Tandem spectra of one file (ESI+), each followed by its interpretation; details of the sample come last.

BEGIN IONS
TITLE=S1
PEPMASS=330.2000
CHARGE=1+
86.097 100 C5H12N+
116.071 85 C5H10NO2+
70.065 75 C4H8N+
72.081 75 C4H10N+
187.144 53 C9H19N2O2+ (C6H9NO3 lost)
186.124 47 C8H16N3O2+ (C7H12O3 lost)
84.081 46 C5H10N+
129.102 36 C6H13N2O+
98.984 35
193.098 26
END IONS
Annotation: Likely formula C15H27N3O5 ([M+H]+, ion C15H28N3O5+). Likely class: Carboxylic acids and derivatives. tR 82 s.
Possible structures for C15H27N3O5 [M+H]+ (probability): 10% Thr-Ile-Pro, CCC(C)C(NC(=O)C(N)C(C)O)C(=O)N1CCCC1C(=O)O; 7% Thr-Leu-Pro, CC(C)CC(NC(=O)C(N)C(C)O)C(=O)N1CCCC1C(=O)O; 83% not listed

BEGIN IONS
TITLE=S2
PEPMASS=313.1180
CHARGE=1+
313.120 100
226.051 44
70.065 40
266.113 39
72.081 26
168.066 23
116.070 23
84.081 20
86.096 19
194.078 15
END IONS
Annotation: By mass alone: 116.070 C5H10NO2+, 86.096 C5H12N+, 84.081 C5H10N+, 72.081 C4H10N+, 70.065 C4H8N+. tR 80 s.

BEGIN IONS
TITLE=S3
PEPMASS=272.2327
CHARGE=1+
272.233 100 C14H30N3O2+ precursor
142.123 60 C8H16NO+ (C6H14N2O lost)
100.076 47 C5H10NO+ (C9H20N2O lost)
86.097 32 C5H12N+ (C9H18N2O2 lost)
84.081 24 C5H10N+ (C9H20N2O2 lost)
72.081 21 C4H10N+
129.102 16 C6H13N2O+ (C8H17NO lost)
70.065 15 C4H8N+
156.138 7 C9H18NO+ (C5H12N2O lost)
213.124 6
END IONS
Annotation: Likely formula C14H29N3O2 ([M+H]+, ion C14H30N3O2+). tR 82 s.

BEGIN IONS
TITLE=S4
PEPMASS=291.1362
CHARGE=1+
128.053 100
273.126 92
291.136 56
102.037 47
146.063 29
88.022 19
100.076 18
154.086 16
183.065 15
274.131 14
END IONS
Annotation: Neutral losses: H2O to 273.126. Formula candidates: C12H23N2O4S+ (score 0.40, explains 89%). tR 80 s.

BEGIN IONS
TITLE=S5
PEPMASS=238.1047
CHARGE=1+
238.105 100 C10H17NNaO4+ precursor
86.097 66 C5H12N+ (C5H5NaO4 lost)
137.107 49
101.060 44 C5H9O2+ (C5H8NNaO2 lost)
72.081 36 C4H10N+ (C6H7NaO4 lost)
213.923 34
84.081 33 C5H10N+ (C5H7NaO4 lost)
120.081 29 C8H10N+ (C2H7NaO4 lost)
55.055 28 C4H7+ (C6H10NNaO4 lost)
192.102 26
END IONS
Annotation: Ion formula probably C10H17NNaO4+. This scan alone may not settle the call. tR 81 s.

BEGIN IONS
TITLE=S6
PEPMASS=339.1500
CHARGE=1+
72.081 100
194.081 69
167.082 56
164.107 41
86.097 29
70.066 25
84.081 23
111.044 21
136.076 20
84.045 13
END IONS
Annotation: By mass alone: 86.097 C5H12N+, 84.081 C5H10N+, 84.045 C4H6NO+, 72.081 C4H10N+, 70.066 C4H8N+. tR 81 s.

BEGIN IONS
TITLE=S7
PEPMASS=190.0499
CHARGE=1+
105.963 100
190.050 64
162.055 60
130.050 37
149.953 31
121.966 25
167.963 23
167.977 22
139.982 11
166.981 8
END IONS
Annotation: Ion formula C10H8NO3+; adduct and structure open. This scan alone may not settle the call. Some main peaks are unassigned, so the spectrum may be mixed. tR 82 s.

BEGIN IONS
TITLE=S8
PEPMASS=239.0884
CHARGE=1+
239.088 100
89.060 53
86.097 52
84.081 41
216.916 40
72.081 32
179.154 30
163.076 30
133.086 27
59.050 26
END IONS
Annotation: By mass alone: 89.060 C4H9O2+, 59.050 C3H7O+. Formula candidates: C7H15N2O7+ (score 0.20, explains 62%). tR 80 s.

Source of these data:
Organism: Rattus norvegicus
Acquired on: Q Exactive
Study design: Fecal metabolomics of male Sprague Dawley rats fed a control diet or a prebiotic diet (galactooligosaccharides and polydextrose) over several weeks. Samples were collected at two research sites, alongside environmental and blank controls.
Preparation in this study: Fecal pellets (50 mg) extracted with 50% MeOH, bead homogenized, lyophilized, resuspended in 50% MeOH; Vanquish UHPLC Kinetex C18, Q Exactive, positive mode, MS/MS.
Sample metadata: material: feces
Study: ONR RatStudy
Repository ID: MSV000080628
